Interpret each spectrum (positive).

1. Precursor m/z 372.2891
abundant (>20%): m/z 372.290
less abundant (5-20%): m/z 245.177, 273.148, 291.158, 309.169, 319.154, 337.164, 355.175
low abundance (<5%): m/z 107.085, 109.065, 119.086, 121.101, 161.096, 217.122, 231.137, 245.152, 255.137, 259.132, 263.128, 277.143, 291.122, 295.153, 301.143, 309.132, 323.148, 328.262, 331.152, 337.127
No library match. No formula scored well. Low-mass fragments fit 121.101 C9H13+, 119.086 C9H11+, 109.065 C7H9O+, 107.085 C8H11+. RT = 376 s

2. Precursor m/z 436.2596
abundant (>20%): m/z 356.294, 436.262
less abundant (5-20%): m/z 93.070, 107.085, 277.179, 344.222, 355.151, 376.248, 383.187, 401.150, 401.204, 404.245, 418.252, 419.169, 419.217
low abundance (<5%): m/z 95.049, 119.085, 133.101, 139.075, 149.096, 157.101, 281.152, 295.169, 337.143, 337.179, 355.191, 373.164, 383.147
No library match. No formula scored well. Losses from the precursor: HPO3 to 356.294. Low-mass fragments fit 157.101 C12H13+, 149.096 C10H13O+, 139.075 C8H11O2+, 133.101 C10H13+, 119.085 C9H11+, 107.085 C8H11+, 95.049 C6H7O+, 93.070 C7H9+. RT = 391 s

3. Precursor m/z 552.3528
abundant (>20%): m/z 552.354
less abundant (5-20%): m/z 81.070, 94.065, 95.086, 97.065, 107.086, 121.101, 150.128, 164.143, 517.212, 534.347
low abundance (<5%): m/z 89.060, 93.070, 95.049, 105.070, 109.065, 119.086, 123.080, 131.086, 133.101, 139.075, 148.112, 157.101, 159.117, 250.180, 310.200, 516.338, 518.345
Ion C30H50NO8+, likely [M+H]+ of C30H49NO8; structure open. (p = 0.83). RT = 405 s.
Fragment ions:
  81.070 = C6H9+
  93.070 = C7H9+
  94.065 = C6H8N+
  95.049 = C6H7O+
  95.086 = C7H11+
  97.065 = C6H9O+
  105.070 = C8H9+
  107.086 = C8H11+
  109.065 = C7H9O+
  119.086 = C9H11+
  121.101 = C9H13+
  123.080 = C8H11O+
  131.086 = C10H11+
  133.101 = C10H13+
  139.075 = C8H11O2+
  148.112 = C10H14N+
  150.128 = C10H16N+
  157.101 = C12H13+
  159.117 = C12H15+
  164.143 = C11H18N+
  250.180 = C15H24NO2+
  310.200 = C17H28NO4+
  552.354 = C30H50NO8+ (precursor)
